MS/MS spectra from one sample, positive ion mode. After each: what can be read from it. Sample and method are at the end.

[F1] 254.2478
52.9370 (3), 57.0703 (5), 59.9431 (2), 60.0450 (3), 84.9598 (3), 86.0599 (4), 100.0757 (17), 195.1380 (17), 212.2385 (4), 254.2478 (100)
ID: Precursor loses C2H2O to 212.2385. Best ion formula, uncertain: C16H32NO+. A better scan would help confirm this. tR 5.1 min.

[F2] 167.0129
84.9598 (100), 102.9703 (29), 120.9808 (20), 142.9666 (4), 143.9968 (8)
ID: Likely inorganic or metal-containing ion. Estimated probability 0.80. tR 5.0 min.

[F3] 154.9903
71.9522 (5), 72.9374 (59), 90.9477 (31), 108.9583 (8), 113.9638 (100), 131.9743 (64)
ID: Likely inorganic or metal-containing ion. Estimated probability 0.80. tR 5.1 min.

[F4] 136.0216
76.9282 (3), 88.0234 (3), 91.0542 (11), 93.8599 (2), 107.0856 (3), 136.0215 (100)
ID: Best ion formula, uncertain: C7H6NS+. tR 4.8 min.

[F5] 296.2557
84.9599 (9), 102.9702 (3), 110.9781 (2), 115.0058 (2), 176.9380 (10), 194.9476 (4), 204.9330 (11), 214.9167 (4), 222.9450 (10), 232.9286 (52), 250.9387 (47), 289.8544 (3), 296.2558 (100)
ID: Likely inorganic or metal-containing ion. Estimated probability 0.80. tR 5.0 min.

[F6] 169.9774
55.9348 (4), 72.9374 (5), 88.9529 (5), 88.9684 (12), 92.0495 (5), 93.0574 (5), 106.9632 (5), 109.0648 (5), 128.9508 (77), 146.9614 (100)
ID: Likely inorganic or metal-containing ion. Estimated probability 0.80. tR 4.9 min.

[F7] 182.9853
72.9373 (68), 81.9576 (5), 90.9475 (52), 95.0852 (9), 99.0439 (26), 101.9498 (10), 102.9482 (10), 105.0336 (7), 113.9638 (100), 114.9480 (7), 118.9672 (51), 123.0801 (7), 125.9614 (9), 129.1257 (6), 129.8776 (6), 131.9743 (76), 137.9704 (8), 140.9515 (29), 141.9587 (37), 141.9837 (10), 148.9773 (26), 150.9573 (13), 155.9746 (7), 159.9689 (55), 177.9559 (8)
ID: Likely inorganic or metal-containing ion. Estimated probability 0.80. tR 5.1 min.

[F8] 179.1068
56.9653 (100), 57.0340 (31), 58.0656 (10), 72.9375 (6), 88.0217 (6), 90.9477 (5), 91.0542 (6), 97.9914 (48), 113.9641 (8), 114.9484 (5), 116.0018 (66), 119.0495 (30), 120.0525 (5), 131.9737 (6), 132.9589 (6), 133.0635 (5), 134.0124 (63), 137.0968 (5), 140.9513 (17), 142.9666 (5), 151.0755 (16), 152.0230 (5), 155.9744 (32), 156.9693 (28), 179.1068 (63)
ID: Precursor loses C2H4 to 151.0755. Best ion formula, uncertain: C11H15O2+. A better scan would help confirm this. Some main peaks are unassigned, so the spectrum may be mixed. tR 5.1 min.

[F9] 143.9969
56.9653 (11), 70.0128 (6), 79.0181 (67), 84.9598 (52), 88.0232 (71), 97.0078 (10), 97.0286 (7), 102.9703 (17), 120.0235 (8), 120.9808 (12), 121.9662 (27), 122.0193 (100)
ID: Unknown. tR 5.1 min.

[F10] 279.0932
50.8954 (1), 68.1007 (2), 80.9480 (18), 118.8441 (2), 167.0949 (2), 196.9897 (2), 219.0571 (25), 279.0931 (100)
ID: Best ion formula, uncertain: C18H16OP+. A better scan would help confirm this. tR 4.8 min.

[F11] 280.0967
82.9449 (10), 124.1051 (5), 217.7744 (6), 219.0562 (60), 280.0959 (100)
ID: Best ion formula, uncertain: C18H16OP+. The selected precursor is its M+1 isotope peak. tR 4.8 min.

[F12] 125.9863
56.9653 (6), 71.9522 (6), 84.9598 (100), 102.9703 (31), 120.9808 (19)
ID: Reads as calcium adduct ion (CaC3H4NO2+). Estimated probability 0.65. tR 4.9 min.

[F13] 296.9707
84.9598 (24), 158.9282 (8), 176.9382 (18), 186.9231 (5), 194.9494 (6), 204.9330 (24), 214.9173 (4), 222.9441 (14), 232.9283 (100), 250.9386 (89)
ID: Likely inorganic or metal-containing ion. Estimated probability 0.80. tR 4.9 min.

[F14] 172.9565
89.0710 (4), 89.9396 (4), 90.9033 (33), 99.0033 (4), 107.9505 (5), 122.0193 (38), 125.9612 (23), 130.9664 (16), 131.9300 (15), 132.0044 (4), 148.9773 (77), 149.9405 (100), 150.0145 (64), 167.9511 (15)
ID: Likely inorganic or metal-containing ion. Estimated probability 0.80. tR 5.1 min.

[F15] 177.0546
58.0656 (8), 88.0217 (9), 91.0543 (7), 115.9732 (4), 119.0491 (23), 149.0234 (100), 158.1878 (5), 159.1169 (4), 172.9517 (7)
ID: Precursor loses C2H4 to 149.0234. Peaks explained: 149.0234 C8H5O3+, 119.0491 C8H7O+, 91.0543 C7H7+. [M+H-H2O]+ of C10H10O4, probably Monoethyl phthalate, CCOC(=O)c1ccccc1C(=O)O. Estimated probability 0.72. tR 5.0 min.
Structure candidates for C10H10O4 [M+H-H2O]+, most likely first: Monoethyl phthalate, CCOC(=O)c1ccccc1C(=O)O (72%); other (28%)

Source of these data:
Instrument: Q Exactive
Study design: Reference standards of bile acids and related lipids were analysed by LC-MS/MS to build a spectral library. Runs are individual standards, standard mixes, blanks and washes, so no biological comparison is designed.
Run type: blank
Method: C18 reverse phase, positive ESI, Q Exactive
Title: ONR Primary Bile acids
Tags: GNPS, Metabolomics, Bile acids
